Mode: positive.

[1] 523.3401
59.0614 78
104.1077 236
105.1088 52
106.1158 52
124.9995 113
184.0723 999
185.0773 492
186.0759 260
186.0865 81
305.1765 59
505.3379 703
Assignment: By mass alone: 104.1077 C5H14NO+, 59.0614 C2H7N2+. Often a marker: 104.1077 (choline); isomers are possible. No confident formula. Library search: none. Eluted at 1.4 min.

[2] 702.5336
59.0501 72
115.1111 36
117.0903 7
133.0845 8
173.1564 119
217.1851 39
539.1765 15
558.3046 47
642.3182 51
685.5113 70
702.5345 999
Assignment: Precursor loses NH3 to 685.5113. By mass alone: 59.0501 C3H7O+. No confident formula. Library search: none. Eluted at 1.5 min.

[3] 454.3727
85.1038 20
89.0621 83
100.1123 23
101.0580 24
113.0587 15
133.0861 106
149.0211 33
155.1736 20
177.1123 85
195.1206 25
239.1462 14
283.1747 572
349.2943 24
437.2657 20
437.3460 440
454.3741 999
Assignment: [M+NH4]+ of C23H48O7; a weak lead is CCCCCCCCCCCOCCOCCOCCOCCOCCOCCO or something close to it. Class: Organooxygen compounds. Estimated probability 0.50. Eluted at 1.5 min.
Ranked candidates for C23H48O7 [M+NH4]+: CCCCCCCCCCCOCCOCCOCCOCCOCCOCCO 39% | CCCCCCCCCC(C)OCCOCCOCCOCCOCCOCCO (in silico) 3% | other 58%
Peak assignments: 133.0861 = C6H13O3+ | 177.1123 = C8H17O4+ | 283.1747 = C12H27O7+ | 349.2943 = C19H41O5+ | 437.3460 = C23H49O7+ (NH3 lost) | 454.3741 = C23H52NO7+ precursor

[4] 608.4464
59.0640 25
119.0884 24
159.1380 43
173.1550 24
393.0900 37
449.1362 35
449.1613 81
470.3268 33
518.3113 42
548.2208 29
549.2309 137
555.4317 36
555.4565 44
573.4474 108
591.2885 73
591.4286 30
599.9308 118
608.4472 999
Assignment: By mass alone: 173.1550 C10H21O2+. No confident formula. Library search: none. Eluted at 1.5 min.

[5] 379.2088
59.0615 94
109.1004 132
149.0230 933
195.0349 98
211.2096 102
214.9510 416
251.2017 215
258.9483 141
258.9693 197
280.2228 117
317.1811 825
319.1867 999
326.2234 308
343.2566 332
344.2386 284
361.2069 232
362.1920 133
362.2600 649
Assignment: Tentative composition C19H32NaO6+. Eluted at 1.5 min.

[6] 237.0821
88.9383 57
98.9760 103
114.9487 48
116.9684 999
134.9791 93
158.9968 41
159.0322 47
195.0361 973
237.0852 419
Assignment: Probably not a sample metabolite as such: calcium adduct ion, CaC8H21O3S+. Estimated probability 0.93. Eluted at 1.6 min.

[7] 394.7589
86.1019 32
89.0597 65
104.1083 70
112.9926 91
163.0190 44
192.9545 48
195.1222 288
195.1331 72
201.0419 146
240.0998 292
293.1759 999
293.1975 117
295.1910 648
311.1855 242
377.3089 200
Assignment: By mass alone: 104.1083 C5H14NO+, 89.0597 C4H9O2+. No confident formula. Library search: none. Eluted at 1.7 min.

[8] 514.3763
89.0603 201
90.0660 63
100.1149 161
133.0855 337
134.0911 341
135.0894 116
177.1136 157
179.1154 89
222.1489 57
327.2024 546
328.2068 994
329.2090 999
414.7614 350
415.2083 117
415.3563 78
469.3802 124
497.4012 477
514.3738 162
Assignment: By mass alone: 89.0603 C4H9O2+. Often a marker: 89.0603 (polyethylene glycol unit); isomers are possible. No confident formula. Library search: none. Eluted at 1.7 min.

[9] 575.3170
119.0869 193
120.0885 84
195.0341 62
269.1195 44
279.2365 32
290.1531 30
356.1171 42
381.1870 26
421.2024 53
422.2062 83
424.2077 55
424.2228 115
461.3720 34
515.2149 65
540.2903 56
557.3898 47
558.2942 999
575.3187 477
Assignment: Precursor loses NH3 to 558.2942. By mass alone: 119.0869 C9H11+. No confident formula. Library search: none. Eluted at 1.8 min.

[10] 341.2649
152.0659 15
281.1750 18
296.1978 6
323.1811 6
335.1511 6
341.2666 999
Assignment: The ion is C18H38NaO4+. This ion alone may not settle the call. Eluted at 1.9 min.

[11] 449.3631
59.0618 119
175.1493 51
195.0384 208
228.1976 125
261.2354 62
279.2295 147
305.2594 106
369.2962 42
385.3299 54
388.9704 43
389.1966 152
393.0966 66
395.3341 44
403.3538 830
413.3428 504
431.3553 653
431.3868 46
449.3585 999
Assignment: Precursor loses H2O to 431.3553, 2 H2O to 413.3428. No confident formula. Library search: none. Eluted at 2.1 min.

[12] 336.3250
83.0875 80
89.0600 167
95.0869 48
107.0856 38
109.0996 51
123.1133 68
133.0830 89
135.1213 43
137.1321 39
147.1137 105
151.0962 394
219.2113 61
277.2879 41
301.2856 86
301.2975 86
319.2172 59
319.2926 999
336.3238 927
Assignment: The ion is C22H42NO+. A better scan would help confirm this. Much of the strong signal is not assigned to this ion. Eluted at 2.1 min.

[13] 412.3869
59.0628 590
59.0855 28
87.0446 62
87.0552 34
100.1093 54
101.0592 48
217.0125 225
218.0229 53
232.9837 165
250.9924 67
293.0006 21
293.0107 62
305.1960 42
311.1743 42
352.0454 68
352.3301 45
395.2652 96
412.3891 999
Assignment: By mass alone: 87.0552 C3H7N2O+, 87.0446 C4H7O2+. No confident formula. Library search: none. Eluted at 2.1 min.

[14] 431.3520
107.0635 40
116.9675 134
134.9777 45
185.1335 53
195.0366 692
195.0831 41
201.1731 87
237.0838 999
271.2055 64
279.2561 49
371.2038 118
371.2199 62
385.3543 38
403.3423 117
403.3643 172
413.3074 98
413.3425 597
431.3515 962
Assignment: Tentative composition C28H47O3+. May be an in-source fragment. Eluted at 2.1 min.

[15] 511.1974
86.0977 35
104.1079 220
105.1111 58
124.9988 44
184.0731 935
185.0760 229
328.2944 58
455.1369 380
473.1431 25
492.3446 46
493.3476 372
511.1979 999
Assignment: Precursor loses C4H8 to 455.1369. By mass alone: 104.1079 C5H14NO+. Often a marker: 104.1079 (choline); isomers are possible. No confident formula. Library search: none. Eluted at 2.2 min.

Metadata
Source: Homo sapiens
Material: serum
Method: positive mode
Clinical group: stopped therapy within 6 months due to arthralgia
Treatment: before aromatase inhibitor therapy
Time: baseline
Dataset: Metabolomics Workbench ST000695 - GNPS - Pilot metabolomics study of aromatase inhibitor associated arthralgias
